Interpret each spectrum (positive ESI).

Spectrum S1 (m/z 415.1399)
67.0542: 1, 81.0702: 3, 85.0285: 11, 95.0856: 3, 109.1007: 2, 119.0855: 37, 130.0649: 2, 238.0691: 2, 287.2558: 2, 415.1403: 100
Formula candidates: C23H19N4O4+ (score 0.64, explains 90%). Under C23H19N4O4+: fragments: 130.0649 C9H8N+, 119.0855 C9H11+, 95.0856 C7H11+, 85.0285 C4H5O2+, 81.0702 C6H9+. tR 7.4 min.

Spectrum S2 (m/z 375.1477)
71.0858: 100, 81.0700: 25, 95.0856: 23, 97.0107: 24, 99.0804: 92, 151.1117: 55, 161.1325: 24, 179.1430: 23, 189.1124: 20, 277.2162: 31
Low-mass fragments fit 161.1325 C12H17+, 151.1117 C10H15O+, 99.0804 C6H11O+, 95.0856 C7H11+, 81.0700 C6H9+, 71.0858 C5H11+. Formula candidates: C17H27O7S+ (score 0.30, explains 94%). tR 7.3 min.

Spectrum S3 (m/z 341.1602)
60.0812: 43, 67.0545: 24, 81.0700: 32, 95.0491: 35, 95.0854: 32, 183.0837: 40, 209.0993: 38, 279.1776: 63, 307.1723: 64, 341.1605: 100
Precursor loses H2S to 307.1723. Low-mass fragments fit 95.0854 C7H11+, 95.0491 C6H7O+, 81.0700 C6H9+, 67.0545 C5H7+, 60.0812 C3H10N+. tR 7.4 min.

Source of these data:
Source given for the study: environmental samples
Instrument: Q Exactive
Study design: Environmental samples from many habitats (soil, sediment, water, plants, animals) contributed to the Earth Microbiome Project were profiled by untargeted LC-MS/MS. The design is a cross-habitat survey without a single intervention; blanks and QC mixes are included.
Method: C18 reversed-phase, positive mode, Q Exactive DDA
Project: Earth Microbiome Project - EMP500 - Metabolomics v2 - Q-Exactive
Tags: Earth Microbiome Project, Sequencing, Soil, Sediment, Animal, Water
